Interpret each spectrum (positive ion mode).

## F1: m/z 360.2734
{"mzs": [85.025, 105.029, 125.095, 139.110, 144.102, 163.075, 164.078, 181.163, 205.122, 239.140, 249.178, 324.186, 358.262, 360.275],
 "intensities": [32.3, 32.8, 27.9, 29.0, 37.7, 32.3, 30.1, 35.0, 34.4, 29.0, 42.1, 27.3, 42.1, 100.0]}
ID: Best ion formula, uncertain: C19H38NO5+. The call may need more than this one scan. Some main peaks are unassigned, so the spectrum may be mixed. Retention 246 s.

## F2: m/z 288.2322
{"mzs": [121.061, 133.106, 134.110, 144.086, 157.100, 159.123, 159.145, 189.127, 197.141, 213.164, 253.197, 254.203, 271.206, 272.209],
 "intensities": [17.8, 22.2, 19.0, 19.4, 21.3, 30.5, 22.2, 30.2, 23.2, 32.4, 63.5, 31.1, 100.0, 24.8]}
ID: Best ion formula, uncertain: C19H30NO+. Confidence 0.85. Retention 250 s.
Assigned peaks: m/z 271.206 C19H27O+ (NH3 lost); m/z 253.197 C19H25+ (H2O + NH3 lost); m/z 213.164 C16H21+ (C3H9NO lost); m/z 189.127 C13H17O+ (C6H13N lost); m/z 157.100 C12H13+
Chance of each structure: 0.19 Amafolone, CC12CCC3C(CCC4CC(N)C(O)CC43C)C1CCC2=O as [M+H-H2O]+; 0.04 CC12CCC(O)CC1=CCC1C2CCC2(C)C(N)C(O)CC12 as [M+H-H2O]+; 0.04 CC12C=CC(N)CC1CCC1C2=CCC2(C)C(O)CCC12 as [M+H]+; 0.73 something else

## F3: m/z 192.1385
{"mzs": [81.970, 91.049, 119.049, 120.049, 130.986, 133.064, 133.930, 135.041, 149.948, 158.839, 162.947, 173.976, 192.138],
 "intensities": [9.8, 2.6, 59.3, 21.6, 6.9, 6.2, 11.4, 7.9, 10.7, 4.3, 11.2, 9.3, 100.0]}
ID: Ion formula C12H18NO+; adduct and structure open. Retention 261 s.

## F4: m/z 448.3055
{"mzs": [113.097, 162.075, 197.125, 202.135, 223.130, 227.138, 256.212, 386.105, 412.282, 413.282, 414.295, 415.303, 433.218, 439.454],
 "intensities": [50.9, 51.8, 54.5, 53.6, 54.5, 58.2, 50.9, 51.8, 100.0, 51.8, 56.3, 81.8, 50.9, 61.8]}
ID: Tentatively glycocholic acid, CC(CCC(=O)NCC(=O)O)C1CCC2C3C(O)CC4CC(O)CCC4(C)C3CC(O)C12C or a related isomer (C26H43NO6, [M+H-H2O]+). Some main peaks are unassigned, so the spectrum may be mixed. Retention 263 s.

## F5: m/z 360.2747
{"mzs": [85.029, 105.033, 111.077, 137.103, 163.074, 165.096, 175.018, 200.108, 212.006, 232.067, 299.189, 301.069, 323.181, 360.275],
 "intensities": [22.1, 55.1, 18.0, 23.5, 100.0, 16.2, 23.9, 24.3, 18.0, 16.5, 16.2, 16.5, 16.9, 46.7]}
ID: Best ion formula, uncertain: C19H38NO5+. A better scan would help confirm this. Retention 264 s.

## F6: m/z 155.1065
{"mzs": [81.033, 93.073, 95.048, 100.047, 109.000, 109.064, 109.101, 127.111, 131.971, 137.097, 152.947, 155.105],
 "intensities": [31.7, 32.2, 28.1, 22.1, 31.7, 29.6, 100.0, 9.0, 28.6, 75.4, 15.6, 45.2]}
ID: Ion C9H15O2+, likely [M+H]+ of C9H14O2; structure open. Confidence 0.84. Retention 266 s.
Assigned peaks: m/z 155.105 C9H15O2+ (precursor); m/z 137.097 C9H13O+ (H2O lost); m/z 127.111 C8H15O+ (CO lost); m/z 109.101 C8H13+ (CH2O2 lost); m/z 109.064 C7H9O+ (C2H6O lost); m/z 95.048 C6H7O+ (C3H8O lost); m/z 81.033 C5H5O+ (C4H10O lost)
Chance of each structure for C9H14O2 [M+H]+: 0.10 2,2-Dimethyl-1-oxaspiro[2.5]octan-4-one, CC1(C)OC12CCCCC2=O; 0.03 4-methyl-4-prop-2-enyloxan-2-one, C=CCC1(C)CCOC(=O)C1; 0.87 something else

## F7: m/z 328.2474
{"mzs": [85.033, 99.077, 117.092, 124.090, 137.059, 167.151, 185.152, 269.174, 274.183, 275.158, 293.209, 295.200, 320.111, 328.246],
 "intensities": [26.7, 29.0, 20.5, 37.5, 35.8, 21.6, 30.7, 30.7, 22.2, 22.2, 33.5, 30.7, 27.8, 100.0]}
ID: Best ion formula, uncertain: C18H34NO4+. A better scan would help confirm this. Retention 268 s.

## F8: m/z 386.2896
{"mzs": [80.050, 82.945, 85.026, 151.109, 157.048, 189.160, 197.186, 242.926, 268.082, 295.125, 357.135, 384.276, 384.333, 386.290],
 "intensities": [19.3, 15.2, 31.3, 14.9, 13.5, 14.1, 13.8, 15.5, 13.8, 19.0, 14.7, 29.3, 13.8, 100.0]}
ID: Best ion formula, uncertain: C21H40NO5+. Some main peaks are unassigned, so the spectrum may be mixed. Retention 269 s.

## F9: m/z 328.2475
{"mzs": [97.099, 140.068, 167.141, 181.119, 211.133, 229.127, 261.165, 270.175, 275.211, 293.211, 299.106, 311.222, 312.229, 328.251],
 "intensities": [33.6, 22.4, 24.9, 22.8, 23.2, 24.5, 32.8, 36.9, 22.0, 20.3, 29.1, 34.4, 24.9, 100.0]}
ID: Best ion formula, uncertain: C18H34NO4+. A better scan would help confirm this. Some main peaks are unassigned, so the spectrum may be mixed. Retention 271 s.

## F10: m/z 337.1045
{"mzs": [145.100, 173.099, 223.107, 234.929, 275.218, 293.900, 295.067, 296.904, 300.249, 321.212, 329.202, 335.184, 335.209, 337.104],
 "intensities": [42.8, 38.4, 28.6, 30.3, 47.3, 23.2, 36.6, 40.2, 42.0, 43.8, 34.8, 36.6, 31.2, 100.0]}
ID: Best ion formula, uncertain: C18H18NaO5+. Another ion of the same compound would help confirm this. Some main peaks are unassigned, so the spectrum may be mixed. Retention 282 s.

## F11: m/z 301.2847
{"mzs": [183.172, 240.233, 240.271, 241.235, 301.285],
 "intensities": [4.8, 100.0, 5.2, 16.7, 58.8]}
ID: Ion C17H37N2O2+, likely [M+H]+ of C17H36N2O2; structure open. A better scan would help confirm this. Confidence 0.76. Retention 289 s.
Assigned peaks: m/z 301.285 C17H37N2O2+ (precursor); m/z 240.233 C15H30NO+ (C2H7NO lost)
Chance of each structure: 0.24 lauramidopropyl dimethylamine oxide, CCCCCCCCCCCC(=O)NCCC[N+](C)(C)[O-] as [M+H]+; 0.07 N-[3-(1-hydroxyethylamino)propyl]dodecanamide, CCCCCCCCCCCC(=O)NCCCNC(C)O as [M+H]+; 0.05 N-[3-(2-hydroxyethylamino)propyl]dodecanamide, CCCCCCCCCCCC(=O)NCCCNCCO as [M+H]+; 0.05 N-[3-(2-aminoethoxy)propyl]dodecanamide, CCCCCCCCCCCC(=O)NCCCOCCN as [M+H]+; 0.04 3-(dodecanoylamino)propyl-hydroxy-dimethylazanium, CCCCCCCCCCCC(=O)NCCC[N+](C)(C)O as [M]+; 0.55 something else

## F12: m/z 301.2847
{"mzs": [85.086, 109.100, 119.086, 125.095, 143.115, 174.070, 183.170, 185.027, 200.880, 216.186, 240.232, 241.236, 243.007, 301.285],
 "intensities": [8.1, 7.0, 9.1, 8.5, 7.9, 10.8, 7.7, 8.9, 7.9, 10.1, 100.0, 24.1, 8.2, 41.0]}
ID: Ion C17H37N2O2+, likely [M+H]+ of C17H36N2O2; structure open. Confidence 0.81. Retention 292 s.
Assigned peaks: m/z 301.285 C17H37N2O2+ (precursor); m/z 240.232 C15H30NO+ (C2H7NO lost); m/z 125.095 C8H13O+; m/z 119.086 C9H11+; m/z 109.100 C8H13+
Chance of each structure: 0.30 lauramidopropyl dimethylamine oxide, CCCCCCCCCCCC(=O)NCCC[N+](C)(C)[O-] as [M+H]+; 0.09 N-[3-(1-hydroxyethylamino)propyl]dodecanamide, CCCCCCCCCCCC(=O)NCCCNC(C)O as [M+H]+; 0.07 N-[3-(2-hydroxyethylamino)propyl]dodecanamide, CCCCCCCCCCCC(=O)NCCCNCCO as [M+H]+; 0.07 N-[3-(2-aminoethoxy)propyl]dodecanamide, CCCCCCCCCCCC(=O)NCCCOCCN as [M+H]+; 0.05 3-(dodecanoylamino)propyl-hydroxy-dimethylazanium, CCCCCCCCCCCC(=O)NCCC[N+](C)(C)O as [M]+; 0.42 something else

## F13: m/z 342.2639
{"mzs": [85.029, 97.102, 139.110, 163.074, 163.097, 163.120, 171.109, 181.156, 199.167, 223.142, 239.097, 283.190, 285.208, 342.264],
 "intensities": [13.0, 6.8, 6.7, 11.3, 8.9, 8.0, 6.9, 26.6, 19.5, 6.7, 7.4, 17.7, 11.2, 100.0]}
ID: Best ion formula, uncertain: C19H36NO4+. Retention 293 s.

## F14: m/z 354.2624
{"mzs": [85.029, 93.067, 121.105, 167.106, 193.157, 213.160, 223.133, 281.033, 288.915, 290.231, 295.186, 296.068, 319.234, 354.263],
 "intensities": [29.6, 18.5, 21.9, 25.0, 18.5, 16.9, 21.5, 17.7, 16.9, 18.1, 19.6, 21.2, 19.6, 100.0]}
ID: Best ion formula, uncertain: C20H36NO4+. Retention 294 s.

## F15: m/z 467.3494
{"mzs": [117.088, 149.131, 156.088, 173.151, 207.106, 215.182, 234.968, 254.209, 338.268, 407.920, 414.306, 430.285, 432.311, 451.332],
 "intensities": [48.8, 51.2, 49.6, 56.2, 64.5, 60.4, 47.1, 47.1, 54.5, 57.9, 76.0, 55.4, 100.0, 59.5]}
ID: Ion formula C26H47N2O5+; adduct and structure open. A better scan would help confirm this. Some main peaks are unassigned, so the spectrum may be mixed. Retention 296 s.

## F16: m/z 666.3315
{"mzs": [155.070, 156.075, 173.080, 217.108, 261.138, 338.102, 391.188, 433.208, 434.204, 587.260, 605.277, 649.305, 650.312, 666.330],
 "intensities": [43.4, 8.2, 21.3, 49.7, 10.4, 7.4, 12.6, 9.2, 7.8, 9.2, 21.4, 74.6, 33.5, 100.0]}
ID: Ion C30H52NO15+, likely [M+NH4]+ of C30H48O15; structure open. A better scan would help confirm this. Confidence 0.89. Retention 299 s.
Assigned peaks: m/z 666.330 C30H52NO15+ (precursor); m/z 649.305 C30H49O15+ (NH3 lost); m/z 605.277 C28H45O14+ (C2H7NO lost); m/z 434.204 C19H32NO10+; m/z 433.208 C20H33O10+; m/z 338.102 C19H16NO5+; m/z 217.108 C10H17O5+; m/z 173.080 C8H13O4+; m/z 155.070 C8H11O3+
Chance of each structure for C30H48O15 [M+NH4]+: 0.17 O=C1CCCCC(=O)OCCOCCOC(=O)CCCCC(=O)OCCOCCOC(=O)CCCCC(=O)OCCOCCO1 (in silico); 0.83 something else

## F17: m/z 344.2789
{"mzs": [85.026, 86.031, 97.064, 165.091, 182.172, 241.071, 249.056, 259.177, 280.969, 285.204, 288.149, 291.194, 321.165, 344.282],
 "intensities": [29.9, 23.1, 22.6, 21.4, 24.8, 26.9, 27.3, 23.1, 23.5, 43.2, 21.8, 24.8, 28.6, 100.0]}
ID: Best ion formula, uncertain: C19H38NO4+. Some main peaks are unassigned, so the spectrum may be mixed. Retention 300 s.

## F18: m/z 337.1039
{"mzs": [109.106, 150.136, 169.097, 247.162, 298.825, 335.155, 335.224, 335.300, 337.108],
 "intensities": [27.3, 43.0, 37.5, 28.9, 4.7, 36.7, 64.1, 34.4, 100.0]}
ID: Best ion formula, uncertain: C18H18NaO5+. Another ion of the same compound would help confirm this. Some main peaks are unassigned, so the spectrum may be mixed. Retention 302 s.

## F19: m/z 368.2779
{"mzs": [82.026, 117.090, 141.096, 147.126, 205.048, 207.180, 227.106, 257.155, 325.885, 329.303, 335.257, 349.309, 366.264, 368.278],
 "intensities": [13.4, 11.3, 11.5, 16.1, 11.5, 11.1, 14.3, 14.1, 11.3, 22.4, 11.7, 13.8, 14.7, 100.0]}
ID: Best ion formula, uncertain: C21H38NO4+. A better scan would help confirm this. Retention 309 s.

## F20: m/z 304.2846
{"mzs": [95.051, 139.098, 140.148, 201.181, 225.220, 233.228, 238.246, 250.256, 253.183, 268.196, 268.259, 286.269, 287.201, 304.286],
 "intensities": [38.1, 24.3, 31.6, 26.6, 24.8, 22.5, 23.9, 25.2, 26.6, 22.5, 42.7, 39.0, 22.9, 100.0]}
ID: Best ion formula, uncertain: C17H38NO3+. A better scan would help confirm this. Retention 310 s.

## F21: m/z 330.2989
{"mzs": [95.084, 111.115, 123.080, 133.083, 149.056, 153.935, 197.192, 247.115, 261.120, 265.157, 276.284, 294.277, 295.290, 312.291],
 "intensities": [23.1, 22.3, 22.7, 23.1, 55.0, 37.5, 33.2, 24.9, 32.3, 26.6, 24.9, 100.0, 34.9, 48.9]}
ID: Best ion formula, uncertain: C19H40NO3+. Some main peaks are unassigned, so the spectrum may be mixed. Retention 310 s.

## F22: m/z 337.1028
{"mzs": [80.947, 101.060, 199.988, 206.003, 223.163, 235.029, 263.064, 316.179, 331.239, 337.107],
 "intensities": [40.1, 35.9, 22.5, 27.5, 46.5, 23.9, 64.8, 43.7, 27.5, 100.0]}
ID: Best ion formula, uncertain: C18H18NaO5+. Another ion of the same compound would help confirm this. Some main peaks are unassigned, so the spectrum may be mixed. Retention 312 s.

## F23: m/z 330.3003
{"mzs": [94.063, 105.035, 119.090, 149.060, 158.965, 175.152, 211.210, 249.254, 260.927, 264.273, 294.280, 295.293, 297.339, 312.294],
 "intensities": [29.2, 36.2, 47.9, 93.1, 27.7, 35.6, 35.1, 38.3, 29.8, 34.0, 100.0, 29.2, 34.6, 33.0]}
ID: Ion formula C19H40NO3+; adduct and structure open. Some main peaks are unassigned, so the spectrum may be mixed. Retention 314 s.

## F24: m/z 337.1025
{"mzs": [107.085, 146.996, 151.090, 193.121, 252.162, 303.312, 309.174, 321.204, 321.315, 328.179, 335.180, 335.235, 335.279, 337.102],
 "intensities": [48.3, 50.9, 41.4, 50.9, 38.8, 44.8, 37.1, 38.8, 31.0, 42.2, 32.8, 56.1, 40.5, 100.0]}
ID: Best ion formula, uncertain: C18H18NaO5+. Another ion of the same compound would help confirm this. Some main peaks are unassigned, so the spectrum may be mixed. Retention 320 s.

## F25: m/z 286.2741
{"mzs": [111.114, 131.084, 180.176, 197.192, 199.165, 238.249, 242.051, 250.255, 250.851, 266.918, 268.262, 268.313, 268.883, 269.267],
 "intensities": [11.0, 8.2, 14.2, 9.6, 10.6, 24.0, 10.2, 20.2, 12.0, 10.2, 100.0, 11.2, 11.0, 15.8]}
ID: Ion C17H36NO2+, likely [M+H]+ of C17H35NO2; structure open. Retention 321 s.

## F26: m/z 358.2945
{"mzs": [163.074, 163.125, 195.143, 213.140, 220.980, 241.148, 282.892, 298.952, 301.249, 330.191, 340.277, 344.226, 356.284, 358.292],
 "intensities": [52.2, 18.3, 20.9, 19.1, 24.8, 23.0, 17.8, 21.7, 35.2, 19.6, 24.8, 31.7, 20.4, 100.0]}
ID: Best ion formula, uncertain: C20H40NO4+. A better scan would help confirm this. Some main peaks are unassigned, so the spectrum may be mixed. Retention 322 s.

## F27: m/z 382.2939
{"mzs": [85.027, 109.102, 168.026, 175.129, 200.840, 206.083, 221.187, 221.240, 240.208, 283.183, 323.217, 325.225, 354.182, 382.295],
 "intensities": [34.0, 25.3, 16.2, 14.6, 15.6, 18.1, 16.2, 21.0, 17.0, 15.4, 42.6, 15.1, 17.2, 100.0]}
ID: Best ion formula, uncertain: C22H40NO4+. A better scan would help confirm this. Some main peaks are unassigned, so the spectrum may be mixed. Retention 324 s.

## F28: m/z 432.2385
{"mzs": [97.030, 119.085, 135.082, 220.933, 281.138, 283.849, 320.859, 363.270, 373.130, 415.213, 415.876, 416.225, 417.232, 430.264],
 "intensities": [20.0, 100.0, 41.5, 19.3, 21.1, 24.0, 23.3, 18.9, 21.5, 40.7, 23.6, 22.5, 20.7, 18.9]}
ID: Ion formula C24H34NO6+; adduct and structure open. A better scan would help confirm this. Some main peaks are unassigned, so the spectrum may be mixed. Retention 324 s.

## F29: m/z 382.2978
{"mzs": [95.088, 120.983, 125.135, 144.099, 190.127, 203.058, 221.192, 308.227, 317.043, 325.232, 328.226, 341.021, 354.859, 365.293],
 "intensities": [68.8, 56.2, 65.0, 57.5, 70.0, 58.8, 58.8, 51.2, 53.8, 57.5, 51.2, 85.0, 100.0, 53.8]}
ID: Best ion formula, uncertain: C22H40NO4+. A better scan would help confirm this. Some main peaks are unassigned, so the spectrum may be mixed. Retention 331 s.

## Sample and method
Sample origin: Homo sapiens
MS platform: maXis
Study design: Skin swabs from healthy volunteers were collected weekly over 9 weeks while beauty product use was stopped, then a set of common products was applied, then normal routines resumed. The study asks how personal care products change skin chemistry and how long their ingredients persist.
This injection: clinical group: healthy; material: skin swab, Armpit; treatment: personal products resumed; method: C18 positive ESI, maXis Q-TOF; time: week 8
Dataset: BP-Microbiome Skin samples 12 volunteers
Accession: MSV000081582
